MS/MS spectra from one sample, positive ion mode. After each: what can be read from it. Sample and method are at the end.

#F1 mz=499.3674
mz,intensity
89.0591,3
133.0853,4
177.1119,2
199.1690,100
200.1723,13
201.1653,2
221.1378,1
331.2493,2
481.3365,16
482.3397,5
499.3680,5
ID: Tentative composition C24H52NO9+. The selected precursor is its M+1 isotope peak. Confidence 0.71. tR 5.7 min.

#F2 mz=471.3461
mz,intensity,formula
89.0581,2,
121.0660,2,
121.0995,2,
133.0848,4,
135.1174,2,C10H15+
149.0934,2,
175.1478,2,C13H19+
177.1110,2,
177.1653,2,
183.1759,2,
189.1614,4,
190.1679,1,
191.1799,2,C14H23+
217.1581,3,C15H21O+
227.1995,23,C14H27O2+
228.2046,4,
235.1700,5,
271.2055,2,C19H27O+
317.2107,6,C20H29O3+
425.3391,2,C29H45O2+ (loss of CH2O2)
453.3342,2,C30H45O3+ (loss of H2O)
471.3470,100,C30H47O4+ (precursor)
ID: Ion formula C30H47O4+; adduct and structure open. A better scan would help confirm this. Confidence 0.96. tR 6.3 min.

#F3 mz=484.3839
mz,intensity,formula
85.0994,6,
89.0587,25,C4H9O2+
90.0623,2,
117.0885,2,
133.0853,23,C6H13O3+
141.1638,5,C10H21+
177.1121,11,C8H17O4+
185.1900,4,
195.1226,2,
221.1382,6,C10H21O5+
229.2165,9,C14H29O2+
273.2419,6,
283.1753,5,C12H27O7+
310.3076,3,
327.2000,26,C14H31O8+
328.2079,4,
423.3231,2,
467.3578,100,C24H51O8+ (loss of NH3)
468.3601,23,
469.3643,7,
481.2609,2,
484.3848,71,C24H54NO8+ (precursor)
ID: Tentatively CCCCCCCCCCOCCOCCOCCOCCOCCOCCOCCO or a related isomer (C24H50O8, [M+NH4]+). Confidence 0.58. tR 6.0 min.
Possible structures for C24H50O8 [M+NH4]+ (probability): CCCCCCCCCCOCCOCCOCCOCCOCCOCCOCCO: 58%; CC(C)CCCCCCCOCCOCCOCCOCCOCCOCCOCCO: 6%; other: 36%

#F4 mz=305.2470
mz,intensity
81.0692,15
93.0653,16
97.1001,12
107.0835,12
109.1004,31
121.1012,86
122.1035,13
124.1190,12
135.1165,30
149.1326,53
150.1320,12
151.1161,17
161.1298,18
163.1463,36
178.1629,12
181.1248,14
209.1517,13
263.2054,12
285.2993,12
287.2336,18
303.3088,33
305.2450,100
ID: Ion formula C20H33O2+; adduct and structure open. tR 6.1 min.

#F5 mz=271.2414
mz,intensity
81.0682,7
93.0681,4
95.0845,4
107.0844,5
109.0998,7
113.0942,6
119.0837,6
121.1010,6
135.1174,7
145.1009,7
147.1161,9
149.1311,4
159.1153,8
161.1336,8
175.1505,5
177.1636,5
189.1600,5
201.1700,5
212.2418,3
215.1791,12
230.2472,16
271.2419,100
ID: Ion formula C20H31+; adduct and structure open. tR 6.1 min.

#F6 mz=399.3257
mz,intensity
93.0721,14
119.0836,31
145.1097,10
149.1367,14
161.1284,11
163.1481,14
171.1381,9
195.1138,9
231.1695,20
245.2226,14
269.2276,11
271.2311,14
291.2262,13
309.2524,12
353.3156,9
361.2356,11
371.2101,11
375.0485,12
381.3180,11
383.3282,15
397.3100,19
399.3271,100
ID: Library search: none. No formula scored well. Fragments with one fitting formula: 171.1381 C10H19O2+, 163.1481 C12H19+, 161.1284 C7H17N2O2+. tR 5.8 min.

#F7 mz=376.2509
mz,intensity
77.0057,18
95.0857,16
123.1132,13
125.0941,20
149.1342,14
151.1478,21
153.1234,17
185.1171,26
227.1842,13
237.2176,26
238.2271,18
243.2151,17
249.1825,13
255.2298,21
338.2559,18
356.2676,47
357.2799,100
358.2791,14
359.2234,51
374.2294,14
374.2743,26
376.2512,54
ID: Tentative composition C19H38NO4S+. A better scan would help confirm this. Much of the strong signal is not assigned to this ion. tR 5.6 min.

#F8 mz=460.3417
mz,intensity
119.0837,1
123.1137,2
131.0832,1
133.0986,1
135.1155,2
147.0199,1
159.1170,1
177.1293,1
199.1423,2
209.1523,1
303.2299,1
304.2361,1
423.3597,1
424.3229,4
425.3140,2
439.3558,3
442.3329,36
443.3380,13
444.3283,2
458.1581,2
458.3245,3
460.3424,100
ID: Likely formula C28H45NO4 ([M+H]+, ion C28H46NO4+). tR 5.7 min.

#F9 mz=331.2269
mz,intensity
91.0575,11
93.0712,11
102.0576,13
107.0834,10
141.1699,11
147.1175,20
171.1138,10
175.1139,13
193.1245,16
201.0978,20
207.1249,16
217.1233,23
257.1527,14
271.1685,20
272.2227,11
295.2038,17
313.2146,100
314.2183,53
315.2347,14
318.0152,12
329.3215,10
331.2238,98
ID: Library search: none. No formula scored well. Mass differences fit H2O to 313.2146. tR 6.1 min.

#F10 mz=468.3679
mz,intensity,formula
81.0711,8,
105.0685,7,
161.0983,8,
171.1377,32,C10H19O2+
189.1617,7,
199.1605,15,
215.1821,7,
237.1505,9,
395.2924,9,
396.3035,19,
397.3103,100,C27H41O2+ (loss of H9NO3)
398.3127,14,
407.7802,8,
413.3051,48,
414.3105,13,
415.3202,48,C27H43O3+ (loss of 2 H2O + NH3)
416.3259,17,
420.1804,8,
433.3393,8,
441.3684,7,
466.3506,21,
468.3691,16,C27H50NO5+ (precursor)
ID: Tentatively trihydroxycholestanoic acid, CC(CCCC(C)C1CCC2C3C(O)CC4CC(O)CCC4(C)C3CC(O)C12C)C(=O)O or a related isomer (C27H46O5, [M+NH4]+). Confidence 0.56. tR 5.6 min.
Possible structures for C27H46O5 [M+NH4]+ (probability): 1beta,3alpha,7alpha-trihydroxy-5beta-cholestan-26-oic acid, CC(CCCC(C)C1CCC2C3C(O)CC4CC(O)CC(O)C4(C)C3CCC12C)C(=O)O: 4%; 3alpha,7alpha,24-trihydroxy-5beta-cholestan-26-oic acid, CC(CCC(O)C(C)C(=O)O)C1CCC2C3C(O)CC4CC(O)CCC4(C)C3CCC12C: 4%; trihydroxycholestanoic acid, CC(CCCC(C)C1CCC2C3C(O)CC4CC(O)CCC4(C)C3CC(O)C12C)C(=O)O: 3%; other: 89%

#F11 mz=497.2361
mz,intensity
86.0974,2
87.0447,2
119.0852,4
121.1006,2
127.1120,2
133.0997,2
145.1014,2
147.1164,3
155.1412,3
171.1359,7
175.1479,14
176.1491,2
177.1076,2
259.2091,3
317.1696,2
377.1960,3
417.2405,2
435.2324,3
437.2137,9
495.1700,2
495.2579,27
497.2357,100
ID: Tentative composition C23H38NaO10+. This ion alone may not settle the call. tR 5.6 min.

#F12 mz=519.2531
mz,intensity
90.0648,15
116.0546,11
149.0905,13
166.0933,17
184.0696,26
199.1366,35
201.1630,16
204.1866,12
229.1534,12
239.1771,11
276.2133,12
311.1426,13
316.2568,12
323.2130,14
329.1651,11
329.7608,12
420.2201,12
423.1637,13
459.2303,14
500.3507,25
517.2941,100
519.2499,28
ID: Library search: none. No formula scored well. Mass differences fit C2H4O2 to 459.2303. tR 5.6 min.

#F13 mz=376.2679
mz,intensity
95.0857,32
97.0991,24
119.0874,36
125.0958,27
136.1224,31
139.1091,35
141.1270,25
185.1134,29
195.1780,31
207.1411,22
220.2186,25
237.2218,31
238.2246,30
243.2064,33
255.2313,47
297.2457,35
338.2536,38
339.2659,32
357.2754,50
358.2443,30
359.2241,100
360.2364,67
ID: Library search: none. No formula scored well. Fragments with one fitting formula: 141.1270 C9H17O+, 125.0958 C8H13O+, 95.0857 C7H11+. tR 5.6 min.

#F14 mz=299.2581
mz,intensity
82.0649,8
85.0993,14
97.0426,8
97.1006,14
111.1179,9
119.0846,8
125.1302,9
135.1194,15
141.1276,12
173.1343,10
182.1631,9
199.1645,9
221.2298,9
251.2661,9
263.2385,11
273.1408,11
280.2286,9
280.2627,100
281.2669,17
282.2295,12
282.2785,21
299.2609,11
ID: Tentative composition C18H35O3+. Much of the strong signal is not assigned to this ion. tR 5.7 min.

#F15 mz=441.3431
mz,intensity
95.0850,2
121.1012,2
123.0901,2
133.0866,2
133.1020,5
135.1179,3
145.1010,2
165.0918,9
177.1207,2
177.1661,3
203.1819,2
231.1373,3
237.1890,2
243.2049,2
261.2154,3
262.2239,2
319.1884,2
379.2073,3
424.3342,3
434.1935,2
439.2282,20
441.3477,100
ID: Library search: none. No formula scored well. Fragments with one fitting formula: 145.1010 C11H13+, 121.1012 C9H13+, 95.0850 C7H11+. tR 6.1 min.

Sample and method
Organism: Homo sapiens
Mass spectrometer: maXis
Study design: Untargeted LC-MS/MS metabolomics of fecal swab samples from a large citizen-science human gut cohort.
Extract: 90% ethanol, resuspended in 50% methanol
Material: feces
Dataset: AmericanGut3K dataset
MassIVE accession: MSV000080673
